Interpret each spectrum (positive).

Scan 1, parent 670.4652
strong (>30%): 119.0859 [C9H11+] 519.3690 [C31H51O6+ (C9H13NO lost)]
medium (5-30%): 85.1010 [C6H13+] 95.0854 [C7H11+] 109.1021 [C8H13+] 111.0446 [C6H7O2+] 120.0894 129.0552 [C6H9O3+] 135.0807 [C9H11O+] 239.2389 385.2951 [C22H41O5+] 386.3006 501.3553 520.3721 653.4414 [C40H61O7+ (NH3 lost)] 654.4446
weak (<5%): 83.0846 91.0542 [C7H7+] 107.0852 [C8H11+] 123.1167 133.0651 240.2420
Best ion formula, uncertain: C40H64NO7+. Confidence 0.70. It comes off at 19.2 min.
Possible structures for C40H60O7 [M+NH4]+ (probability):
  CCCCCCCCCCCCCCCC(=O)OCC(O)C1OC(c2ccc(C)c(C)c2)OC2COC(c3ccc(C)c(C)c3)OC21 (in silico) (0.11)
  CCCCCCCCCCCCCCCC(=O)OC(CO)C1OC(c2ccc(C)c(C)c2)OC2COC(c3ccc(C)c(C)c3)OC21 (in silico) (0.03)
  other (0.86)

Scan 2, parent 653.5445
strong (>30%): 115.0868 [C5H11N2O+] 119.0857 [C9H11+] 653.5461 [precursor]
medium (5-30%): 70.0641 116.0707 [C5H10NO2+] 116.0905 120.0895 133.0983 [C5H13N2O2+] 159.0762 [C6H11N2O3+] 324.2540 [C19H34NO3+] 351.2997 [C21H39N2O2+] 352.2861 [C21H38NO3+]
weak (<5%): 369.3100
Ion C38H73N2O6+, likely [M+H]+ of C38H72N2O6; structure open. Likely class: Carboxylic acids and derivatives. This scan alone may not settle the call. Confidence 0.82. It comes off at 19.5 min.
Possible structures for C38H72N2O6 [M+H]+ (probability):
  CCCCCCCCCCCC(CC(=O)NC(CCCN)C(=O)O)OC(=O)CC(O)CCCCCCCC1CC1CCCCCC (in silico) (0.08)
  CCCCCCCCCCCC(CC(=O)NC(CCCN)C(=O)O)OC(=O)C(O)CCCCCCCCC1CC1CCCCCC (in silico) (0.04)
  other (0.88)

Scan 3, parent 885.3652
strong (>30%): 119.0857 [C9H11+] 885.3639 [precursor]
medium (5-30%): 91.0542 [C7H7+] 120.0891 377.0559 [C14H19O8P2+] 455.1010 649.2100 689.2421 [C38H43O8P2+ (C15H16 lost)] 690.2441 767.2856 [C51H45O3P2+ (C2H14O5 lost)] 807.3190 [C47H53O8P2+ (C6H6 lost)]
weak (<5%): 495.1341 571.1648
[M+H]+ of C53H58O8P2; best candidate, uncertain: CC(C)(c1ccccc1)c1ccc(OP2(=O)OCC3(CO2)COP(=O)(Oc2ccc(C(C)(C)c4ccccc4)cc2C(C)(C)c2ccccc2)OC3)c(C(C)(C)c2ccccc2)c1. This scan alone may not settle the call. Confidence 0.51. It comes off at 18.0 min.
Possible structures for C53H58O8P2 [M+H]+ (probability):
  CC(C)(c1ccccc1)c1ccc(OP2(=O)OCC3(CO2)COP(=O)(Oc2ccc(C(C)(C)c4ccccc4)cc2C(C)(C)c2ccccc2)OC3)c(C(C)(C)c2ccccc2)c1 (0.51)
  other (0.49)

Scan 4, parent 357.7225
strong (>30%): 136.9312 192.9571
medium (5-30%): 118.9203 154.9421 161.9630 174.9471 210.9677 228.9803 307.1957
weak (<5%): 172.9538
Reads as inorganic or metal-containing ion. Confidence 0.80. It comes off at 22.9 min.

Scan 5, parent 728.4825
strong (>30%): 728.4825 [precursor]
medium (5-30%): 120.9665 164.0090 [C2H8NNaO4P+] 239.2380 [C16H31O+] 313.2733 [C19H37O3+] 319.2628 415.2209 565.4799 [C33H66NaO5+ (C4H6NO4P lost)] 566.4853 587.4664 [C35H64NaO5+ (C2H8NO4P lost)] 685.4394 [C35H67NaO9P+ (C2H5N lost)]
weak (<5%): 95.0852 [C7H11+] 109.1010 [C8H13+] 416.2249 429.2002 [C19H35NaO7P+]
Best ion formula, uncertain: C37H72NNaO9P+. Confidence 0.59. It comes off at 22.6 min.

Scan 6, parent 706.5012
strong (>30%): 95.0850 [C7H11+] 565.4814 [C35H65O5+ (C2H8NO4P lost)] 706.4997 [precursor]
medium (5-30%): 71.0845 81.0693 [C6H9+] 83.0850 [C6H11+] 85.1009 [C6H13+] 97.1010 [C7H13+] 109.1013 [C8H13+] 123.1170 [C9H15+] 137.1327 [C10H17+] 155.0108 [C3H8O5P+] 239.2378 [C16H31O+] 257.2473 [C16H33O2+] 282.2785 [C18H36NO+] 313.2733 [C19H37O3+] 314.2767 327.2526 [C19H35O4+] 566.4858
weak (<5%): 341.2699 [C20H37O4+] 535.4705 [C34H63O4+ (C3H10NO5P lost)] 567.4876
[M+H]+ of C37H72NO9P; a weak lead is CCCCCCCCCCCCCCCC(=O)NCCOP(=O)(O)OCC(COC(=O)CCCCC)OC(=O)CCCCCCCCC or something close to it. Likely class: Glycerophospholipids. Confidence 0.52. It comes off at 22.8 min.

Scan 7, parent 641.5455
strong (>30%): 115.0868 [C5H11N2O+] 641.5460 [precursor]
medium (5-30%): 70.0643 [C4H8N+] 116.0710 [C5H10NO2+] 116.0890 133.0978 [C5H13N2O2+] 351.3023 [C21H39N2O2+] 352.2856 [C21H38NO3+]
weak (<5%): 83.0854 97.0761 97.1015 113.0712 114.0553 117.0740 141.0667 159.0771 [C6H11N2O3+] 237.2221 305.2979 333.2919 [C21H37N2O+] 353.2886 369.3131 [C21H41N2O3+] 370.3152
Ion C37H73N2O6+, likely [M+H]+ of C37H72N2O6; structure open. Likely class: Carboxylic acids and derivatives. Confidence 0.83. It comes off at 19.7 min.

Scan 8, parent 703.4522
strong (>30%): 703.4535 [precursor]
weak (<5%): 119.0857 [C9H11+] 120.0885 419.1851 [C24H28NaO5+]
Best ion formula, uncertain: C42H64NaO7+. Another ion of the same compound would help confirm this. Confidence 0.71. It comes off at 20.3 min.

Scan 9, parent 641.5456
strong (>30%): 115.0869 [C5H11N2O+] 641.5453 [precursor]
medium (5-30%): 70.0641 116.0709 [C5H10NO2+] 116.0886 133.0980 [C5H13N2O2+] 159.0770 [C6H11N2O3+] 333.2910 [C21H37N2O+] 351.3022 [C21H39N2O2+] 352.2862 [C21H38NO3+]
weak (<5%): 83.0848 87.0919 97.0755 97.1013 113.0717 114.0554 117.0745 141.0657 237.2217 353.2889 369.3123 [C21H41N2O3+] 370.3144
Ion C37H73N2O6+, likely [M+H]+ of C37H72N2O6; structure open. Likely class: Carboxylic acids and derivatives. Confidence 0.83. It comes off at 20.5 min.

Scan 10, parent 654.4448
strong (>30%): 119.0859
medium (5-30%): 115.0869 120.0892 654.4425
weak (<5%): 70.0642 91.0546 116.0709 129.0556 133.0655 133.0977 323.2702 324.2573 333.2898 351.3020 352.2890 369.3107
By mass alone: 119.0859 C9H11+, 115.0869 C5H11N2O+. Formula: undetermined. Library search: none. It comes off at 19.5 min.

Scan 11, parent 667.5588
strong (>30%): 115.0870 [C5H11N2O+] 667.5605 [precursor]
medium (5-30%): 70.0644 [C4H8N+] 116.0711 [C5H10NO2+] 116.0891 133.0968 [C5H13N2O2+] 159.0777 [C6H11N2O3+] 351.2992 352.2869 [C21H38NO3+]
weak (<5%): 369.3097
Ion C39H75N2O6+, likely [M+H]+ of C39H74N2O6; structure open. Likely class: Carboxylic acids and derivatives. Confidence 0.88. It comes off at 21.4 min.
Possible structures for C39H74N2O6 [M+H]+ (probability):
  CCCCCCC=CCCCCCCCC(O)CC(=O)OC(CCCCCCCCCCCCC)CC(=O)NC(CCCN)C(=O)O (in silico) (0.11)
  other (0.89)

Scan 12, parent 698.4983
strong (>30%): 119.0858 [C9H11+]
medium (5-30%): 120.0892 681.4709 [C42H65O7+ (NH3 lost)] 682.4744
weak (<5%): 91.0543 107.0857 111.0441 129.0550 [C6H9O3+] 133.0654 135.0810 413.3253 547.3991 683.4752
Ion C42H68NO7+, likely [M+NH4]+ of C42H64O7; structure open. Confidence 0.72. It comes off at 20.3 min.
Possible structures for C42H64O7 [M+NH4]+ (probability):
  CCCCCCCCCCCCCCCCCC(=O)OCC(O)C1OC(c2ccc(C)c(C)c2)OC2COC(c3ccc(C)c(C)c3)OC21 (0.33)
  other (0.67)

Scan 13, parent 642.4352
strong (>30%): 105.0701 [C8H9+]
medium (5-30%): 106.0732 129.0550 [C6H9O3+] 625.4097 [C38H57O7+ (NH3 lost)] 626.4108
weak (<5%): 79.0539 111.0438 [C6H7O2+] 121.0651 505.3530
Best ion formula, uncertain: C38H60NO7+. Confidence 0.63. It comes off at 19.0 min.
Possible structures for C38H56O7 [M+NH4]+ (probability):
  CCCCCCCCCCCCCCCC(=O)OCC(O)C1OC(c2ccc(C)cc2)OC2COC(c3ccc(C)cc3)OC21 (in silico) (0.16)
  other (0.84)

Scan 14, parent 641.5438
strong (>30%): 115.0867 [C5H11N2O+] 641.5464 [precursor]
medium (5-30%): 70.0642 116.0708 [C5H10NO2+] 116.0893 133.0976 [C5H13N2O2+] 351.3006 [C21H39N2O2+] 352.2856 [C21H38NO3+]
weak (<5%): 83.0851 97.0761 97.1018 111.1172 113.0719 114.0555 135.1178 141.0664 159.0773 [C6H11N2O3+] 237.2232 254.2495 333.2904 353.2890 369.3117 [C21H41N2O3+]
Ion C37H73N2O6+, likely [M+H]+ of C37H72N2O6; structure open. Likely class: Carboxylic acids and derivatives. Confidence 0.83. It comes off at 21.0 min.

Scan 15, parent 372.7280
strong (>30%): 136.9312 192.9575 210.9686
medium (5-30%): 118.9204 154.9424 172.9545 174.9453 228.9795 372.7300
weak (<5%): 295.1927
Reads as inorganic or metal-containing ion. Confidence 0.65. It comes off at 22.9 min.

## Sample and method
Source: Burkholderia
Instrument: impact
Extract: ethyl acetate
Medium: LB
Time: 24 h
Strain: Burkholderia thailandensis E264
Data set: Burkholderia trimethoprim LB
Tags: Burkholderia, Trimethoprim
